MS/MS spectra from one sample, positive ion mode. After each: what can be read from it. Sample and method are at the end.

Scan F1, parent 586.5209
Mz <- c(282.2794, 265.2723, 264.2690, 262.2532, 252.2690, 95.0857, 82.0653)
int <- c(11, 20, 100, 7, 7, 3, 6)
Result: Tentatively the lipid Cer 38:5;O2 (C38H67NO3, [M+H]+). Confidence 0.55. Elutes at 402 s.
Peaks: 82.0653 C5H8N+; 252.2690 C17H34N+; 262.2532 C18H32N+; 264.2690 C18H34N+; 282.2794 C18H36NO+

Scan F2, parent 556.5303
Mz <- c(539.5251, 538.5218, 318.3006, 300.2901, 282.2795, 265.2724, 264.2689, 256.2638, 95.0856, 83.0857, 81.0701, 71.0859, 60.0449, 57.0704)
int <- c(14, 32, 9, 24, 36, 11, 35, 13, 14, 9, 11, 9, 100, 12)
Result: Probably Cer 34:0;O3, C34H69NO4, as [M+H]+. Confidence 0.71. Elutes at 429 s.
Peaks: 57.0704 C4H9+; 60.0449 C2H6NO+; 71.0859 C5H11+; 81.0701 C6H9+; 83.0857 C6H11+; 95.0856 C7H11+; 256.2638 C16H34NO+; 264.2689 C18H34N+; 282.2795 C18H36NO+; 300.2901 C18H38NO2+; 318.3006 C18H40NO3+; 538.5218 C34H68NO3+ (loss of H2O)

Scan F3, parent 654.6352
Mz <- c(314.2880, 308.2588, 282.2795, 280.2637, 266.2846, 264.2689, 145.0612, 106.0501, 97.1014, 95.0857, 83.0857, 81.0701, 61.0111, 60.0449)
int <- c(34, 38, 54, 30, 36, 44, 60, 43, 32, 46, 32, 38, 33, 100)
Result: By mass alone: 145.0612 C5H9N2O3+, 106.0501 C3H8NO3+, 97.1014 C7H13+, 95.0857 C7H11+, 83.0857 C6H11+, 81.0701 C6H9+, 60.0449 C2H6NO+. Elutes at 406 s.

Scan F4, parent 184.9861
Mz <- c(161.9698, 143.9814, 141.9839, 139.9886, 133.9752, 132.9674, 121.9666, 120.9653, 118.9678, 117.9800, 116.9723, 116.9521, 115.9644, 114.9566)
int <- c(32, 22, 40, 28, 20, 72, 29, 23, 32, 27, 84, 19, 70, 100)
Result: Reads as inorganic or metal-containing ion. Confidence 0.80. Elutes at 412 s.

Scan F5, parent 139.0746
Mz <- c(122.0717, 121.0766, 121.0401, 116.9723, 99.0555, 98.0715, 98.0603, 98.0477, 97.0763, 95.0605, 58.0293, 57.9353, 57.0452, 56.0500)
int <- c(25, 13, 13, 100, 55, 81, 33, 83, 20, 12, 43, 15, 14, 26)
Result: By mass alone: 122.0717 C6H8N3+, 99.0555 C4H7N2O+, 98.0715 C4H8N3+, 98.0603 C5H8NO+, 97.0763 C5H9N2+, 95.0605 C5H7N2+. Elutes at 403 s.

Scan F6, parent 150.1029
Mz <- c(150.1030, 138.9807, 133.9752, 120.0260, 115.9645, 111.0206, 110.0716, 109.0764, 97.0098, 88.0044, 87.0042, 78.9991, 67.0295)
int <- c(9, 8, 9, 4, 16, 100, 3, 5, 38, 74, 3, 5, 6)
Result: Best ion formula, uncertain: C8H12N3+. This spectrum alone may not be enough to confirm it. Much of the strong signal is not assigned to this ion. Elutes at 403 s.

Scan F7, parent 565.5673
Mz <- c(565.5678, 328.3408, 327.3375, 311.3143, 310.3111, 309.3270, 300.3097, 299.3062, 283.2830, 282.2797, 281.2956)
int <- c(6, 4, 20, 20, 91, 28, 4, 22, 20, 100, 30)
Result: Likely N-[2-(hexadecanoylamino)ethyl]octadecanamide, CCCCCCCCCCCCCCCCCC(=O)NCCNC(=O)CCCCCCCCCCCCCCC or a close isomer (C36H72N2O2, [M+H]+). Likely class: Fatty Acyls. Confidence 0.73. Elutes at 417 s.
Peaks: 281.2956 C18H37N2+; 282.2797 C18H36NO+; 299.3062 C18H39N2O+; 309.3270 C20H41N2+; 310.3111 C20H40NO+; 327.3375 C20H43N2O+; 565.5678 C36H73N2O2+ (precursor)
Structure candidates for C36H72N2O2 [M+H]+, most likely first: N-[2-(hexadecanoylamino)ethyl]octadecanamide, CCCCCCCCCCCCCCCCCC(=O)NCCNC(=O)CCCCCCCCCCCCCCC (0.73); not listed (0.27)

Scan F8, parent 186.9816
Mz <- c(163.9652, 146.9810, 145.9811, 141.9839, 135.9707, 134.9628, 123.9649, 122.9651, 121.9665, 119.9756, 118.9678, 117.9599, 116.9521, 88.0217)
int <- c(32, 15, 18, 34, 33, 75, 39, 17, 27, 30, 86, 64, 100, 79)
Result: Reads as inorganic or metal-containing ion. Confidence 0.80. Elutes at 402 s.

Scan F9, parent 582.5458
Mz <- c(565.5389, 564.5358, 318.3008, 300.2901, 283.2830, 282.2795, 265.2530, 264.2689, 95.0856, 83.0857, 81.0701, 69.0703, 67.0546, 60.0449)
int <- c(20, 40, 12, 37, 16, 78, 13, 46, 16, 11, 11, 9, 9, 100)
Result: Tentatively the lipid Cer 36:1;O3 (C36H71NO4, [M+H]+). Confidence 0.63. Elutes at 429 s.
Peaks: 60.0449 C2H6NO+; 67.0546 C5H7+; 69.0703 C5H9+; 81.0701 C6H9+; 83.0857 C6H11+; 95.0856 C7H11+; 264.2689 C18H34N+; 265.2530 C18H33O+; 282.2795 C18H36NO+; 300.2901 C18H38NO2+; 318.3008 C18H40NO3+; 564.5358 C36H70NO3+ (loss of H2O)

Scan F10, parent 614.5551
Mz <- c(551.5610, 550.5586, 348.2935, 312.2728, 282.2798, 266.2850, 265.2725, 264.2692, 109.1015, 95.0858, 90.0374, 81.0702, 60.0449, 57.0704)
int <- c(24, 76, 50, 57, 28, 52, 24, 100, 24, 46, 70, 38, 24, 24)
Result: Best ion formula, uncertain: C37H76NO3S+. Confidence 0.65. Elutes at 426 s.
Peaks: 57.0704 C4H9+; 60.0449 C2H6NO+; 81.0702 C6H9+; 90.0374 C3H8NS+; 95.0858 C7H11+; 109.1015 C8H13+; 264.2692 C18H34N+; 266.2850 C18H36N+; 282.2798 C18H36NO+; 312.2728 C19H38NS+; 348.2935 C19H42NO2S+; 550.5586 C36H72NO2+ (loss of CH4OS)

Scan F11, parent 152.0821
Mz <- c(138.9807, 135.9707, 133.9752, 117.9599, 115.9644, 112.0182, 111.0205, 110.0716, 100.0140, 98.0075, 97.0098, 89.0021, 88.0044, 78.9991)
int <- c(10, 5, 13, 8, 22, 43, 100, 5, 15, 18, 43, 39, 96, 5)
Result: Best ion formula, uncertain: C7H10N3O+. This scan alone may not settle the call. Much of the strong signal is not assigned to this ion. Elutes at 414 s.

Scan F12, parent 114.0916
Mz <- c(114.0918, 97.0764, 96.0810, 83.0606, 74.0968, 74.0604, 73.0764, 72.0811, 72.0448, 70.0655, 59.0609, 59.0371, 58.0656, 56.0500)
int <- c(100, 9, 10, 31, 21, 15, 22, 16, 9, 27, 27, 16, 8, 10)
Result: Ion C6H12NO+, likely [M+H]+ of C6H11NO; structure open. Confidence 0.77. Elutes at 405 s.
Peaks: 56.0500 C3H6N+ (loss of C3H6O); 58.0656 C3H8N+ (loss of C3H4O); 70.0655 C4H8N+ (loss of C2H4O); 72.0448 C3H6NO+ (loss of C3H6); 72.0811 C4H10N+ (loss of C2H2O); 74.0604 C3H8NO+ (loss of C3H4); 96.0810 C6H10N+ (loss of H2O); 114.0918 C6H12NO+ (precursor)
Structure candidates for C6H11NO [M+H]+, most likely first: Caprolactam, OC1=NCCCCC1 (0.48); 3-iminohexan-2-one, CCCC(=N)C(C)=O (0.06); not listed (0.46)

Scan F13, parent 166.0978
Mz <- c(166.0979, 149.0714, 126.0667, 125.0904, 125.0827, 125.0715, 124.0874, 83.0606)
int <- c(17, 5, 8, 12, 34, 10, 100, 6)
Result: Ion C8H12N3O+, likely [M+H]+ of C8H11N3O; structure open. Confidence 0.89. Elutes at 412 s.
Peaks: 83.0606 C4H7N2+ (loss of C4H5NO); 124.0874 C6H10N3+ (loss of C2H2O); 125.0715 C6H9N2O+ (loss of C2H3N); 126.0667 C5H8N3O+ (loss of C3H4); 149.0714 C8H9N2O+ (loss of NH3); 166.0979 C8H12N3O+ (precursor)
Structure candidates for C8H11N3O [M+H]+, most likely first: N-(2,5-dimethylpyrimidin-4-yl)acetamide, CC(=O)Nc1nc(C)ncc1C (in silico) (0.09); CC(=O)Nc1cnc(C)nc1C (in silico) (0.04); CC(=O)Nc1nc(C)cnc1C (in silico) (0.04); not listed (0.83)

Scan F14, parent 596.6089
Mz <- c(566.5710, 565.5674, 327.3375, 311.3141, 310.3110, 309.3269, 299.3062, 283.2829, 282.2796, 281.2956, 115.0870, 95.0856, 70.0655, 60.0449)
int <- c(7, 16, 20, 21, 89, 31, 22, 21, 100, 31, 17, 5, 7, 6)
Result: Best ion formula, uncertain: C37H78N3O2+. Confidence 0.53. Elutes at 413 s.
Peaks: 60.0449 C2H6NO+; 70.0655 C4H8N+; 95.0856 C7H11+; 115.0870 C5H11N2O+; 281.2956 C18H37N2+; 282.2796 C18H36NO+; 299.3062 C18H39N2O+; 309.3269 C20H41N2+; 310.3110 C20H40NO+; 327.3375 C20H43N2O+; 565.5674 C36H73N2O2+ (loss of CH5N)
Structure candidates for C37H74N2O2 [M+NH4]+, most likely first: N-[2-(heptadecanoylamino)ethyl]octadecanamide, CCCCCCCCCCCCCCCCCC(=O)NCCNC(=O)CCCCCCCCCCCCCCCC (0.50); not listed (0.50)

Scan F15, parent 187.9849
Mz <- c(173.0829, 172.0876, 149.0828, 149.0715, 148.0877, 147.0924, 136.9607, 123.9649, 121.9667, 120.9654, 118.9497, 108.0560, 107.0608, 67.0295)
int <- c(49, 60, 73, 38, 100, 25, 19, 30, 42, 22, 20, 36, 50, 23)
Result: By mass alone: 67.0295 C3H3N2+. Elutes at 419 s.

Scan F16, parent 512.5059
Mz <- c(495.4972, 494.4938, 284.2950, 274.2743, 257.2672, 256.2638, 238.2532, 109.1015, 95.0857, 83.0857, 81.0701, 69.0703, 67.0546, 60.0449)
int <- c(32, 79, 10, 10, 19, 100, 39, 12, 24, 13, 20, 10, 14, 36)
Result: Tentatively the lipid Cer 32:0;O2 (C32H65NO3, [M+H]+). Confidence 0.51. Elutes at 427 s.
Peaks: 60.0449 C2H6NO+; 67.0546 C5H7+; 69.0703 C5H9+; 81.0701 C6H9+; 83.0857 C6H11+; 95.0857 C7H11+; 109.1015 C8H13+; 238.2532 C16H32N+; 256.2638 C16H34NO+; 274.2743 C16H36NO2+; 284.2950 C18H38NO+; 494.4938 C32H64NO2+ (loss of H2O)

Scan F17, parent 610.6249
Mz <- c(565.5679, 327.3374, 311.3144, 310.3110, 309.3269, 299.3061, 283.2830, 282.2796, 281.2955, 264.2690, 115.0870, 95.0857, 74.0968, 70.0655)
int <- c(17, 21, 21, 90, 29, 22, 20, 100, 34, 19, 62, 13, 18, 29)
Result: Best ion formula, uncertain: C38H80N3O2+. This ion alone may not settle the call. Confidence 0.83. Elutes at 405 s.
Peaks: 70.0655 C4H8N+; 74.0968 C4H12N+; 95.0857 C7H11+; 115.0870 C5H11N2O+; 264.2690 C18H34N+; 281.2955 C18H37N2+; 282.2796 C18H36NO+; 299.3061 C18H39N2O+; 309.3269 C20H41N2+; 310.3110 C20H40NO+; 327.3374 C20H43N2O+; 565.5679 C36H73N2O2+ (loss of C2H7N)

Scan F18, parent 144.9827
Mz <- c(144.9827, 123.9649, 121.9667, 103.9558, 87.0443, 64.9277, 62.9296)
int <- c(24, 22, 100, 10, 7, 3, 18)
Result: Reads as inorganic or metal-containing ion. Confidence 0.80. Elutes at 425 s.

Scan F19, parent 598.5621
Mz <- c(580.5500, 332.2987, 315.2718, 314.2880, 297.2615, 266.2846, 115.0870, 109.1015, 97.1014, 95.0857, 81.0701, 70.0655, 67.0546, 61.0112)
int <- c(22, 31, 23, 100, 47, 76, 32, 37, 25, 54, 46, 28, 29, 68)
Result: Best ion formula, uncertain: C37H76NO2S+. Confidence 0.62. Elutes at 430 s.
Peaks: 61.0112 C2H5S+; 67.0546 C5H7+; 70.0655 C4H8N+; 81.0701 C6H9+; 95.0857 C7H11+; 97.1014 C7H13+; 109.1015 C8H13+; 266.2846 C18H36N+; 297.2615 C19H37S+; 314.2880 C19H40NS+; 315.2718 C19H39OS+; 332.2987 C19H42NOS+; 580.5500 C37H74NOS+ (loss of H2O)

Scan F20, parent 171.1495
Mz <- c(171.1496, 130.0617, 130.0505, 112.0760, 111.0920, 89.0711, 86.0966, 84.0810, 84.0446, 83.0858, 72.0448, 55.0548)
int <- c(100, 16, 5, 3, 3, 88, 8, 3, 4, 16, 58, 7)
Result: Ion C9H19N2O+, likely [M+H]+ of C9H18N2O; structure open. Confidence 0.88. Elutes at 403 s.
Peaks: 55.0548 C4H7+; 72.0448 C3H6NO+ (loss of C6H13N); 83.0858 C6H11+ (loss of C3H8N2O); 84.0446 C4H6NO+ (loss of C5H13N); 86.0966 C5H12N+ (loss of C4H7NO); 89.0711 C3H9N2O+ (loss of C6H10); 171.1496 C9H19N2O+ (precursor)
Structure candidates for C9H18N2O [M+H]+, most likely first: 3-Cyclohexyl-1,1-dimethylurea, CN(C)C(=O)NC1CCCCC1 (0.27); not listed (0.73)

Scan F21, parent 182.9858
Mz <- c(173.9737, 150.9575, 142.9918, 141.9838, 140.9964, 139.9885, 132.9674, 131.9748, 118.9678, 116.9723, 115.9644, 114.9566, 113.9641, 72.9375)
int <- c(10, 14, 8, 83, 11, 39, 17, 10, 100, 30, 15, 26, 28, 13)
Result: Reads as inorganic or metal-containing ion. Confidence 0.80. Elutes at 405 s.

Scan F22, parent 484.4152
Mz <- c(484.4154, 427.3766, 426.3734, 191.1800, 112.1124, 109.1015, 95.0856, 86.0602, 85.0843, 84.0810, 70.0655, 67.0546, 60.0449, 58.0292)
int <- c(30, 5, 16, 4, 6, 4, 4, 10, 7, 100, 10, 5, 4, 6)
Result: Tentatively CC(=O)OC1CCC2(C)C3=C(CCC2C1(C)C)C1(C)CCC(C(C)CCC2NC2(C)C)C1(C)CC3 (C32H53NO2, [M+H]+). Confidence 0.55. Elutes at 428 s.
Peaks: 58.0292 C2H4NO+; 60.0449 C2H6NO+; 67.0546 C5H7+; 70.0655 C4H8N+; 84.0810 C5H10N+; 86.0602 C4H8NO+; 95.0856 C7H11+; 112.1124 C7H14N+; 191.1800 C14H23+; 426.3734 C29H48NO+ (loss of C3H6O); 484.4154 C32H54NO2+ (precursor)
Structure candidates for C32H53NO2 [M+H]+, most likely first: CC(=O)OC1CCC2(C)C3=C(CCC2C1(C)C)C1(C)CCC(C(C)CCC2NC2(C)C)C1(C)CC3 (0.55); not listed (0.45)

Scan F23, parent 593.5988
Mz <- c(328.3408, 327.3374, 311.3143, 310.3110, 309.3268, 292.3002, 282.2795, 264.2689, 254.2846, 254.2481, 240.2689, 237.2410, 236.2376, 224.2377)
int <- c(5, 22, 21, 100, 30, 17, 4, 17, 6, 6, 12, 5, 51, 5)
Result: [M+H]+ of C38H76N2O2; a weak lead is N-(2-aminoethyl)-N-octadecanoyloctadecanamide, CCCCCCCCCCCCCCCCCC(=O)N(CCN)C(=O)CCCCCCCCCCCCCCCCC or something close to it. Confidence 0.67. Elutes at 400 s.
Peaks: 224.2377 C15H30N+; 236.2376 C16H30N+; 240.2689 C16H34N+; 254.2481 C16H32NO+; 254.2846 C17H36N+; 264.2689 C18H34N+; 282.2795 C18H36NO+; 292.3002 C20H38N+; 309.3268 C20H41N2+; 310.3110 C20H40NO+; 327.3374 C20H43N2O+
Structure candidates for C38H76N2O2 [M+H]+, most likely first: N-(2-aminoethyl)-N-octadecanoyloctadecanamide, CCCCCCCCCCCCCCCCCC(=O)N(CCN)C(=O)CCCCCCCCCCCCCCCCC (0.67); CCCCCCCCCCCCCCCCCC(=O)NCCNC(=O)CCCCCCCCCCCCCCCCC (0.07); not listed (0.26)

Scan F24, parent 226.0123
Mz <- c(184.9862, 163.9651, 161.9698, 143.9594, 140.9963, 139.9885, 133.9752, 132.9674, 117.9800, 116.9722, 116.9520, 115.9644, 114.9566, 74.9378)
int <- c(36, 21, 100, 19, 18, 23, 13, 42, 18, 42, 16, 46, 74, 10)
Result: Reads as inorganic or metal-containing ion. Confidence 0.80. Elutes at 407 s.

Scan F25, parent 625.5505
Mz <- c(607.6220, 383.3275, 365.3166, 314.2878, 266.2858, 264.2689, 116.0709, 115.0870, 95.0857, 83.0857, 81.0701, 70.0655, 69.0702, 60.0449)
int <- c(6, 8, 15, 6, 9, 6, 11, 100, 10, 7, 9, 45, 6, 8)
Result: [M+H]+ of C37H72N2O5; a weak lead is CCCCCCCCCCCCCCCCCC(=O)OC(CCCCCC)CCCCCCC(=O)NC(CCCN)C(=O)O or something close to it. Likely class: Carboxylic acids and derivatives. Confidence 0.52. Elutes at 432 s.
Peaks: 60.0449 C2H6NO+; 69.0702 C5H9+; 70.0655 C4H8N+; 81.0701 C6H9+; 83.0857 C6H11+; 95.0857 C7H11+; 115.0870 C5H11N2O+; 116.0709 C5H10NO2+; 264.2689 C18H34N+; 266.2858 C18H36N+; 365.3166 C22H41N2O2+; 383.3275 C22H43N2O3+

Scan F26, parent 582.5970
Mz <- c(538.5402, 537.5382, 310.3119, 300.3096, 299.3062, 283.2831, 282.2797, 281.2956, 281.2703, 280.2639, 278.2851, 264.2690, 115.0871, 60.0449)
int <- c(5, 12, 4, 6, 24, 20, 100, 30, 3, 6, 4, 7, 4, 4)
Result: [M+NH4]+ of C36H72N2O2; a weak lead is N-[2-(hexadecanoylamino)ethyl]octadecanamide, CCCCCCCCCCCCCCCCCC(=O)NCCNC(=O)CCCCCCCCCCCCCCC or something close to it. Confidence 0.69. Elutes at 415 s.
Peaks: 115.0871 C5H11N2O+; 264.2690 C18H34N+; 278.2851 C19H36N+; 280.2639 C18H34NO+; 281.2956 C18H37N2+; 282.2797 C18H36NO+; 299.3062 C18H39N2O+; 310.3119 C20H40NO+; 537.5382 C34H69N2O2+ (loss of C2H7N)
Structure candidates for C36H72N2O2 [M+NH4]+, most likely first: N-[2-(hexadecanoylamino)ethyl]octadecanamide, CCCCCCCCCCCCCCCCCC(=O)NCCNC(=O)CCCCCCCCCCCCCCC (0.69); not listed (0.31)

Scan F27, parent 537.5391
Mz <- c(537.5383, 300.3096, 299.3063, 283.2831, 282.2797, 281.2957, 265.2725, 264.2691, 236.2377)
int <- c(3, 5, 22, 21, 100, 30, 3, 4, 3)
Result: [M+H]+ of C34H68N2O2; a weak lead is N-[2-(hexadecanoylamino)ethyl]hexadecanamide, CCCCCCCCCCCCCCCC(=O)NCCNC(=O)CCCCCCCCCCCCCCC or something close to it. Likely class: Fatty Acyls. Confidence 0.64. Elutes at 417 s.
Peaks: 264.2691 C18H34N+; 281.2957 C18H37N2+; 282.2797 C18H36NO+; 299.3063 C18H39N2O+; 537.5383 C34H69N2O2+ (precursor)
Structure candidates for C34H68N2O2 [M+H]+, most likely first: N-[2-(hexadecanoylamino)ethyl]hexadecanamide, CCCCCCCCCCCCCCCC(=O)NCCNC(=O)CCCCCCCCCCCCCCC (0.64); not listed (0.36)

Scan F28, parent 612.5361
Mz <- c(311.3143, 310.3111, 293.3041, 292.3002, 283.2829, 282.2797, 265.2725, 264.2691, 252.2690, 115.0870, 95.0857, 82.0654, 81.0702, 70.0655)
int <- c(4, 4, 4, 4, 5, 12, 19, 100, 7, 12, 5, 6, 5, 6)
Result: Tentative formulas, best first: C40H70NO3+, score 0.50. If C40H70NO3+: fragments: 292.3002 C20H38N+, 282.2797 C18H36NO+, 264.2691 C18H34N+, 252.2690 C17H34N+, 95.0857 C7H11+, 82.0654 C5H8N+, 81.0702 C6H9+, 70.0655 C4H8N+. Elutes at 414 s.

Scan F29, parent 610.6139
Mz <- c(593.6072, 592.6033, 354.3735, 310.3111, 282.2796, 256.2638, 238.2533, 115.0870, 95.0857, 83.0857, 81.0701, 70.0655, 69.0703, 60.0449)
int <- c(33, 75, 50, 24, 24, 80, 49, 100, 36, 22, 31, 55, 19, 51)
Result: Ion formula C39H80NO3+; adduct and structure open. Likely class: Sphingolipids. Confidence 0.95. Elutes at 430 s.
Peaks: 60.0449 C2H6NO+; 69.0703 C5H9+; 70.0655 C4H8N+; 81.0701 C6H9+; 83.0857 C6H11+; 95.0857 C7H11+; 238.2533 C16H32N+; 256.2638 C16H34NO+; 282.2796 C18H36NO+; 310.3111 C20H40NO+; 354.3735 C23H48NO+; 592.6033 C39H78NO2+ (loss of H2O)

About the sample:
Species: Mus musculus
Instrument: Q Exactive
Preparation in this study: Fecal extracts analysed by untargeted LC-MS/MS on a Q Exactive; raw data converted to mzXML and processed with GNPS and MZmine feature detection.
Material: feces
Project: ApoE hypoxia additional mice for 3D mouse manuscript
Keywords: bile acids, murine
